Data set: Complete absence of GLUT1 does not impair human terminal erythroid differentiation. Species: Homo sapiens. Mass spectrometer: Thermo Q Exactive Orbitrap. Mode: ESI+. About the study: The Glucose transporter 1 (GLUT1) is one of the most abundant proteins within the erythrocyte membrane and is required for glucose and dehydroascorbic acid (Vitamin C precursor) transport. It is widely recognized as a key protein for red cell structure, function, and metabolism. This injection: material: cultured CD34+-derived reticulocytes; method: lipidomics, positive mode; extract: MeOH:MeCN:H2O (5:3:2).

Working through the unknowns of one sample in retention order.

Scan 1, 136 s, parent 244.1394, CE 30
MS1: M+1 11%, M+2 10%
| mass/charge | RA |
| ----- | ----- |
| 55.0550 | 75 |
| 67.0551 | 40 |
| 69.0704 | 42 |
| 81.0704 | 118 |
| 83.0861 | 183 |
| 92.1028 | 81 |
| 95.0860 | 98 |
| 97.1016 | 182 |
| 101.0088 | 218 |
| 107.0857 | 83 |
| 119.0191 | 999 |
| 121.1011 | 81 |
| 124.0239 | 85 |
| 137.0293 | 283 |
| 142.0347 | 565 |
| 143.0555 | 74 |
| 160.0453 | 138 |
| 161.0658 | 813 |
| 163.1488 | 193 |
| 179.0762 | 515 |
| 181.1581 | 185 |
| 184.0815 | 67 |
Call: Unknown.

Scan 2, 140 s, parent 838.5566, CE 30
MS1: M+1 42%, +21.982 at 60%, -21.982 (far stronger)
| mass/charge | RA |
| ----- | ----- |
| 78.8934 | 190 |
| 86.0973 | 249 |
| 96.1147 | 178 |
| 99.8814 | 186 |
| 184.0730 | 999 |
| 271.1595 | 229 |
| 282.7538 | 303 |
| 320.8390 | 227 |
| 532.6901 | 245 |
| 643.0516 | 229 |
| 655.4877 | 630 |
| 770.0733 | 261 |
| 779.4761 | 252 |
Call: Ion formula probably C44H82NNaO10P+. This ion alone may not settle the call. Confidence 0.75.

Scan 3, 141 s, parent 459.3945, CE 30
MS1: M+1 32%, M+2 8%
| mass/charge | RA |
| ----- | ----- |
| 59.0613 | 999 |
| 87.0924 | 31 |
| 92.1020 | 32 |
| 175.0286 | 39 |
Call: Tentative formulas, best first: C29H51N2O2+, score 0.81. The first would be C29H50N2O2 as [M+H]+.

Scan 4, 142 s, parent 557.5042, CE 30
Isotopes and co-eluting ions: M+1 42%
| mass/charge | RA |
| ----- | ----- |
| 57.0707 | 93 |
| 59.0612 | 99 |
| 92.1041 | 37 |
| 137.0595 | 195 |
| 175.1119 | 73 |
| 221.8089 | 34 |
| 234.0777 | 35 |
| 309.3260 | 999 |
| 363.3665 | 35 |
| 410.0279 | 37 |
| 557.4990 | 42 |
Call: Not annotated.

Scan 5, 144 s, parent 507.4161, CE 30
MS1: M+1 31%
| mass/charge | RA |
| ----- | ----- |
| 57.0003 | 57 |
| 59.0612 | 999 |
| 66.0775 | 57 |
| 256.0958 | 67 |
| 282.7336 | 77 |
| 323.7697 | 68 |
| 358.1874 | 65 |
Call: Tentative formulas, best first: C30H55N2O4+, score 0.23.

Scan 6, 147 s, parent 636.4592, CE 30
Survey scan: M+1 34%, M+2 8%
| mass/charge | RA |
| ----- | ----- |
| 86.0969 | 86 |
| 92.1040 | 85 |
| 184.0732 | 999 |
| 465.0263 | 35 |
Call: Likely the lipid PC 25:0 (C33H66NO8P, [M+H]+). Confidence 0.75.

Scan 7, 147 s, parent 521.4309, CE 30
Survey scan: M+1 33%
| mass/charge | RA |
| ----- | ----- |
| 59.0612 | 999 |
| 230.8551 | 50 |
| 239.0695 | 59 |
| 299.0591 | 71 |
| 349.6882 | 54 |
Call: Tentative formulas, best first: C31H57N2O4+, score 0.23.

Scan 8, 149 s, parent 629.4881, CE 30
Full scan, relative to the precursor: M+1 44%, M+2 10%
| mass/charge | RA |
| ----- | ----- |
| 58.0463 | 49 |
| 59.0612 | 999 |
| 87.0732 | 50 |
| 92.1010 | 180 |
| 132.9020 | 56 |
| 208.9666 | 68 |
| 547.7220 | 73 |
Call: Tentative formulas, best first: C38H65N2O5+, score 0.12.

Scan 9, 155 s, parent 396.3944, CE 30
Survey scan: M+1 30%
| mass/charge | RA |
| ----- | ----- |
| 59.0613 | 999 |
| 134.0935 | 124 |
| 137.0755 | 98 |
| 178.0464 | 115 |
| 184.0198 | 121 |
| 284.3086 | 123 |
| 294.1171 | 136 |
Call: Tentative formulas, best first: C24H50N3O+, score 0.08.

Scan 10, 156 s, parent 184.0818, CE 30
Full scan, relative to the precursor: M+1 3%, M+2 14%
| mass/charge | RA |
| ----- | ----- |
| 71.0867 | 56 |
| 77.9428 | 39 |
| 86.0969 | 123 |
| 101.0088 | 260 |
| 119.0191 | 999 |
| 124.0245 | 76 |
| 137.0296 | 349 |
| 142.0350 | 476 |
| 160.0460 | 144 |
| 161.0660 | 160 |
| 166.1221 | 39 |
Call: Likely magnesium adduct ion: MgC7H14NO3+. Confidence 0.67.

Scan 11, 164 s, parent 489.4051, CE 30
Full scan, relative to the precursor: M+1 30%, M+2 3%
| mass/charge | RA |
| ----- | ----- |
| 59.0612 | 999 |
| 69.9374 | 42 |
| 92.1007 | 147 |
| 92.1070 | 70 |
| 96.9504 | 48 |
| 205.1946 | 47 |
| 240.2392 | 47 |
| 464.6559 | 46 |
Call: Tentative formulas, best first: C30H53N2O3+, score 0.45.

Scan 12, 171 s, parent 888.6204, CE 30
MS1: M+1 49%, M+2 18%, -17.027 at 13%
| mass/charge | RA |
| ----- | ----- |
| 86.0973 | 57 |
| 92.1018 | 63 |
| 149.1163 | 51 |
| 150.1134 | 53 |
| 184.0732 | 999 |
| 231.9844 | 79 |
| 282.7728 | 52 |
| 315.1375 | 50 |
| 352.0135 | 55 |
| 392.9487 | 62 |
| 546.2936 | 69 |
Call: Unassigned.

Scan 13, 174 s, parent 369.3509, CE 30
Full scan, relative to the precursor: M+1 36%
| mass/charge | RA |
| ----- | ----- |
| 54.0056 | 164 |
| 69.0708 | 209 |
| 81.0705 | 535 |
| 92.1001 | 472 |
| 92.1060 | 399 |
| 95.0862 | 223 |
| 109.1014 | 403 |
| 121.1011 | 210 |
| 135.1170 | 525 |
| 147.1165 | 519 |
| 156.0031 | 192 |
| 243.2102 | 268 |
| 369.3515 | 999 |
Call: Ion formula probably C27H45+. Confidence 0.79.

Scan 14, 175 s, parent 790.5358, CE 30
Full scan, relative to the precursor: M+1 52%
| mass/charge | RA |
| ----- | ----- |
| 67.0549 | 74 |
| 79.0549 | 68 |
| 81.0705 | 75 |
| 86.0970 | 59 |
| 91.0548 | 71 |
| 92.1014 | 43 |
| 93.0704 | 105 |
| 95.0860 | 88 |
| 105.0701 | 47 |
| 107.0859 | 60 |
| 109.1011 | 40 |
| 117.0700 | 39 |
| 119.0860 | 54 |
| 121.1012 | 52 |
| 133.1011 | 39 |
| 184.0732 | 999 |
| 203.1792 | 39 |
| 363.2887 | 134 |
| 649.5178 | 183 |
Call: Precursor loses C2H8NO4P to 649.5178. Ion formula C45H77NO8P+; adduct and structure open. Likely class: Glycerophospholipids. A better scan would help confirm this. Confidence 0.98.

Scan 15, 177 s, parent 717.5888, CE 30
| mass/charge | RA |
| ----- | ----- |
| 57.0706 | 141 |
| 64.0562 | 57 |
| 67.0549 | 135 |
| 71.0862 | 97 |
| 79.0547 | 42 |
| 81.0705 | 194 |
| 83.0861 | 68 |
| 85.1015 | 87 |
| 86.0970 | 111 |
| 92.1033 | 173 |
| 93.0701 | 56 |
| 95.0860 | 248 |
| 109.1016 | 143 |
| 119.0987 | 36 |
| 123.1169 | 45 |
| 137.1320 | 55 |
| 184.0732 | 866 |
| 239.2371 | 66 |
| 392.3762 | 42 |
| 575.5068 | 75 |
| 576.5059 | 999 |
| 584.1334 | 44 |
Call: Likely the lipid SM 35:1;O2 (C40H81N2O6P, [M+H]+). Confidence 0.89. The spectrum may be mixed.
